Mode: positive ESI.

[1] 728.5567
339.2917 24 (C24H37N+•) / 390.2794 100 (C27H36NO+) / 587.5517 3 / 710.6024 11
Best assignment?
Probably PE O-36:3, C41H78NO7P, as [M+H]+. It comes off at 3474 s.

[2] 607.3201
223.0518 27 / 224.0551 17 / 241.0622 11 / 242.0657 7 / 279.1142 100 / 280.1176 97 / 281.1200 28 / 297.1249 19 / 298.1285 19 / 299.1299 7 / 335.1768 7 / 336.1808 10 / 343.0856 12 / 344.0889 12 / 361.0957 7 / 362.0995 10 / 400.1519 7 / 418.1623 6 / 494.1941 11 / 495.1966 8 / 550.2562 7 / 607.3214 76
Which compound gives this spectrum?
Ion formula probably C33H51O6P2+. The selected precursor is its M+2 isotope peak. It comes off at 3479 s.

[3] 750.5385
95.0853 2 / 109.1010 2 / 120.9660 16 / 145.9977 5 (C2H6NNaO3P+) / 164.0082 43 (C2H8NNaO4P+) / 184.0733 100 / 185.0768 36 / 186.0776 29 / 187.0813 5 / 265.2524 3 / 305.2839 6 (C21H37O+) / 412.2585 7 (C20H40NNaO4P+) / 441.2375 12 (C21H39NaO6P+) / 459.2487 2 / 587.5395 19 (C39H71O3+) / 609.5208 17 (C39H70NaO3+) / 627.5325 3 / 707.4984 75 (C39H73NaO7P+ (C2H5N lost)) / 750.5400 26 (C41H78NNaO7P+ precursor)
Annotation?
Ion formula C41H78NNaO7P+; adduct and structure open. Likely class: Glycerophospholipids. A better scan would help confirm this. It comes off at 3485 s.

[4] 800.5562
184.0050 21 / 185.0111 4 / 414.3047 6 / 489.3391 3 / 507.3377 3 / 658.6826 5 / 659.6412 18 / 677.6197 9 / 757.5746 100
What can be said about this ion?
Ion formula probably C45H80NNaO7P+. A better scan would help confirm this. Much of the strong signal is not assigned to this ion. It comes off at 3519 s.

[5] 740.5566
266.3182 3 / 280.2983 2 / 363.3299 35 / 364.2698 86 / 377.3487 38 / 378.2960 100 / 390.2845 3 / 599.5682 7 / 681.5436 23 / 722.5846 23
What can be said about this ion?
Ion formula probably C42H79NO7P+. A better scan would help confirm this. It comes off at 3487 s.

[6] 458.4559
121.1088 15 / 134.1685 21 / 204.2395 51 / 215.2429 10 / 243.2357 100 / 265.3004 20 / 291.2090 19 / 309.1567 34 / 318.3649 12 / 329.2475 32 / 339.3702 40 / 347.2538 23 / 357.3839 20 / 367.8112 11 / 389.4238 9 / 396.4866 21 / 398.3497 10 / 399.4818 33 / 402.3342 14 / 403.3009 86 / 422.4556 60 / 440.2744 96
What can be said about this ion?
Ion formula probably C28H60NO3+. A better scan would help confirm this. Much of the strong signal is not assigned to this ion. It comes off at 3482 s.

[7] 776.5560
120.9660 18 / 145.9976 7 / 164.0082 38 / 165.0125 3 / 184.0732 100 (C5H15NO4P+) / 185.0768 25 / 186.0777 14 / 307.2997 3 / 308.3026 4 / 385.2742 16 (C25H37O3+) / 414.2740 9 / 415.2783 7 / 463.2220 5 / 464.2252 9 / 481.2370 3 / 482.2336 5 / 612.5442 4 / 613.5478 5 / 634.5245 27 / 635.5292 21 / 732.5015 57 / 733.5057 52 (C42H72NO7P+•)
Which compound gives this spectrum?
Ion formula C45H79NO7P+; adduct and structure open. A better scan would help confirm this. It comes off at 3491 s.

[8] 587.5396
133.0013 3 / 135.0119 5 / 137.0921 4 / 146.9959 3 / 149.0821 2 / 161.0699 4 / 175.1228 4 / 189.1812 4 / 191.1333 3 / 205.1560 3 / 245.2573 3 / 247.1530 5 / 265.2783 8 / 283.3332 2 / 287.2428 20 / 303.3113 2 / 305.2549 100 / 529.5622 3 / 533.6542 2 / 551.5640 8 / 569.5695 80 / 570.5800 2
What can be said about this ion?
Ion formula probably C39H71O3+. A better scan would help confirm this. Much of the strong signal is not assigned to this ion. It comes off at 3484 s.

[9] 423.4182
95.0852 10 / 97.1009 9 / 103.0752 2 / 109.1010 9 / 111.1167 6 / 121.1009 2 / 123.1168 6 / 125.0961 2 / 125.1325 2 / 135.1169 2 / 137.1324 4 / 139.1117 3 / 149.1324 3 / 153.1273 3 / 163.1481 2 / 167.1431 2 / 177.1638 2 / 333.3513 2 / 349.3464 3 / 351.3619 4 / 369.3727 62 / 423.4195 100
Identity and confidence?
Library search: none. Candidate ion formulas, none certain: C28H55O2+ 0.88. If C28H55O2+: fragment formulas: 369.3727 C24H49O2+, 351.3619 C24H47O+, 349.3464 C24H45O+, 153.1273 C10H17O+, 149.1324 C11H17+, 139.1117 C9H15O+, 137.1324 C10H17+, 123.1168 C9H15+, 111.1167 C8H15+, 109.1010 C8H13+, 103.0752 C5H11O2+, 97.1009 C7H13+, 95.0852 C7H11+. It comes off at 3478 s.

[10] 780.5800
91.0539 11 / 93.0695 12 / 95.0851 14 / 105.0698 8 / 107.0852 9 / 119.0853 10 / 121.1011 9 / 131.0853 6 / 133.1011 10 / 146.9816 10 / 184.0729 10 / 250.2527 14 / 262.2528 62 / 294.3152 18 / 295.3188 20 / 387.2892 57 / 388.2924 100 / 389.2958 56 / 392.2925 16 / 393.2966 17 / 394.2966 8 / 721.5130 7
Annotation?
Ion formula probably C45H81NO7P+. The selected precursor is its M+2 isotope peak. It comes off at 3504 s.

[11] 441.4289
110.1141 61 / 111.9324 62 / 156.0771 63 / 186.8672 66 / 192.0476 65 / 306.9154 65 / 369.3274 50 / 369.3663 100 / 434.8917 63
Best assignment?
Ion formula probably C28H57O3+. This ion alone may not settle the call. It comes off at 3478 s.

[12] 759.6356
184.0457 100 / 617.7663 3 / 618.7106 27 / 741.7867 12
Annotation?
Ion formula probably C43H88N2O6P+. A better scan would help confirm this. Much of the strong signal is not assigned to this ion. It comes off at 3482 s.

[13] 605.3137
159.0339 5 (C3H13O3P2+) / 205.0100 2 / 213.1469 4 / 215.1158 11 / 223.0374 9 / 241.1014 11 (C19H13+) / 243.1811 9 / 271.2178 41 / 279.1164 43 (C22H15+) / 281.1235 2 / 297.1294 12 / 335.1929 100 / 343.1290 4 / 353.2493 4 / 399.1841 2 / 437.1725 4 / 493.2697 18 / 549.2880 54 (C30H47O5P2+ (C3H4O lost))
Annotation?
Likely Bis (2,4-di-tert-butylphenyl) pentaerythritol diphosphite, CC(C)(C)c1ccc(OP2OCC3(CO2)COP(Oc2ccc(C(C)(C)C)cc2C(C)(C)C)OC3)c(C(C)(C)C)c1 (C33H50O6P2, [M+H]+). Likely class: Benzene and substituted derivatives. A better scan would help confirm this. It comes off at 3474 s.
Possible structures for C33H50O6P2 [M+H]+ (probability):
Bis (2,4-di-tert-butylphenyl) pentaerythritol diphosphite, CC(C)(C)c1ccc(OP2OCC3(CO2)COP(Oc2ccc(C(C)(C)C)cc2C(C)(C)C)OC3)c(C(C)(C)C)c1 0.73
not listed 0.27

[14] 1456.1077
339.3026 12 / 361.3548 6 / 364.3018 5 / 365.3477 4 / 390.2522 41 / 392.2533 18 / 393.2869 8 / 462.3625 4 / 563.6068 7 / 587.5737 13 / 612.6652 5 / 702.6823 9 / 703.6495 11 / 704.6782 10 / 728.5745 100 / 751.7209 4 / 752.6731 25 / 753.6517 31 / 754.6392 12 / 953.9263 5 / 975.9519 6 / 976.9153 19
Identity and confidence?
Ion formula probably C82H157N2O14P2+. This ion alone may not settle the call. Much of the strong signal is not assigned to this ion. It comes off at 3486 s.

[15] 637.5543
91.0537 18 (C7H7+) / 93.0695 28 (C7H9+) / 95.0851 44 (C7H11+) / 97.0644 27 (C6H9O+) / 97.1009 16 (C7H13+) / 105.0697 14 (C8H9+) / 107.0853 21 (C8H11+) / 109.1010 28 (C8H13+) / 117.0696 11 (C9H9+) / 119.0852 17 (C9H11+) / 121.1009 35 (C9H13+) / 123.1166 11 (C9H15+) / 131.0852 14 (C10H11+) / 133.1012 6 (C10H13+) / 135.1165 24 (C10H15+) / 145.1010 11 (C11H13+) / 149.1319 9 (C11H17+) / 307.2989 100 (C21H39O+) / 311.2365 9 (C22H31O+) / 581.2406 11 / 619.5467 10 (C43H71O2+ (H2O lost)) / 637.5547 50 (C43H73O3+ precursor)
What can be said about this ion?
Ion formula probably C43H73O3+. It comes off at 3509 s.

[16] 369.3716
95.0852 19 (C7H11+) / 97.0644 11 (C6H9O+) / 97.1008 25 (C7H13+) / 103.0751 44 (C5H11O2+) / 109.1009 14 (C8H13+) / 117.0908 18 (C6H13O2+) / 121.1010 18 (C9H13+) / 125.0960 18 (C8H13O+) / 131.1066 11 (C7H15O2+) / 135.1168 22 (C10H15+) / 139.1116 20 (C9H15O+) / 149.1323 20 (C11H17+) / 153.1272 16 (C10H17O+) / 163.1480 15 (C12H19+) / 173.1536 11 (C10H21O2+) / 187.1689 11 (C11H23O2+) / 201.1849 13 (C12H25O2+) / 215.2004 15 (C13H27O2+) / 229.2161 15 (C14H29O2+) / 243.2321 13 (C15H31O2+) / 257.2476 11 (C16H33O2+) / 369.3723 100 (C24H49O2+ precursor)
Which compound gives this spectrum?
Ion formula probably C24H49O2+. Likely class: Fatty Acyls. It comes off at 3478 s.

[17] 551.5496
267.2795 9 (C17H35N2+) / 268.2635 62 (C17H34NO+) / 281.2952 14 (C18H37N2+) / 282.2792 97 (C18H36NO+) / 285.2899 5 (C17H37N2O+) / 295.3108 15 (C19H39N2+) / 296.2946 100 (C19H38NO+) / 299.3058 8 (C18H39N2O+) / 309.3263 9 (C20H41N2+) / 310.3103 66 (C20H40NO+) / 313.3211 8 (C19H41N2O+) / 327.3369 5 (C20H43N2O+)
What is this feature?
[M+H]+ of C35H70N2O2; a weak lead is N-[2-(hexadecanoylamino)ethyl]heptadecanamide, CCCCCCCCCCCCCCCCC(=O)NCCNC(=O)CCCCCCCCCCCCCCC or something close to it. Likely class: Fatty Acyls. It comes off at 3501 s.
Possible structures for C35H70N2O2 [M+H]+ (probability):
N-[2-(hexadecanoylamino)ethyl]heptadecanamide, CCCCCCCCCCCCCCCCC(=O)NCCNC(=O)CCCCCCCCCCCCCCC 0.57
N-[3-(hexadecanoylamino)propyl]hexadecanamide, CCCCCCCCCCCCCCCC(=O)NCCCNC(=O)CCCCCCCCCCCCCCC 0.08
not listed 0.35

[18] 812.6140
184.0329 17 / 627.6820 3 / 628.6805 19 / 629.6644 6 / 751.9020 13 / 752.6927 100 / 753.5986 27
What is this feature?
Ion formula probably C46H87NO8P+. A better scan would help confirm this. Much of the strong signal is not assigned to this ion. It comes off at 3510 s.

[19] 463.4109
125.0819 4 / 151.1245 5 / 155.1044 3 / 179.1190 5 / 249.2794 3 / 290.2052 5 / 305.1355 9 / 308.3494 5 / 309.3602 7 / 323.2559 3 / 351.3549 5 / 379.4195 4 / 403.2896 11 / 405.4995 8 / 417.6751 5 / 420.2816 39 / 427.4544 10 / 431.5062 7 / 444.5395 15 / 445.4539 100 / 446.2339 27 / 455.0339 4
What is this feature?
Ion formula probably C28H56NaO3+. This ion alone may not settle the call. Much of the strong signal is not assigned to this ion. It comes off at 3488 s.

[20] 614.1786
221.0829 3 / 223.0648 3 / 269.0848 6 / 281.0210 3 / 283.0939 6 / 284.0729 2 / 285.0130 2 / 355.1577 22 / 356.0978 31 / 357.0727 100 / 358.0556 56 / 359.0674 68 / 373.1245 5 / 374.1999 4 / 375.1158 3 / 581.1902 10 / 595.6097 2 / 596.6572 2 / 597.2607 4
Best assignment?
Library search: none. Candidate ion formulas, none certain: C29H32N3O10S+ 0.09. It comes off at 3521 s.

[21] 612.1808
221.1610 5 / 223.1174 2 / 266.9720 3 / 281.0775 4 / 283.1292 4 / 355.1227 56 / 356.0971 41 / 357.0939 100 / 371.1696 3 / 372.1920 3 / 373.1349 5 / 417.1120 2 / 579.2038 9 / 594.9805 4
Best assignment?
Reads as siloxane background ion. A better scan would help confirm this. It comes off at 3520 s.

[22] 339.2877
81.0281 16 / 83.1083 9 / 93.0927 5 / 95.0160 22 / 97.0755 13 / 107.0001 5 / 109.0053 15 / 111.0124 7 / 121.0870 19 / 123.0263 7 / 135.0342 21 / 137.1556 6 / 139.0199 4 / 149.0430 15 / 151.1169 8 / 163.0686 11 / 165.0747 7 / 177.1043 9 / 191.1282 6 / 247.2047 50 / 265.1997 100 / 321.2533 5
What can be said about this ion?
Ion formula C21H39O3+; adduct and structure open. A better scan would help confirm this. Much of the strong signal is not assigned to this ion. It comes off at 3475 s.

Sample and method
Organism: Homo sapiens
Instrument: LTQ Orbitrap Velos
Time: 7 hours
Material: Calu-3 2B4 cells
Method: lipidomics, positive mode
Treatment: MERS-CoV delta35 mutant infection
Data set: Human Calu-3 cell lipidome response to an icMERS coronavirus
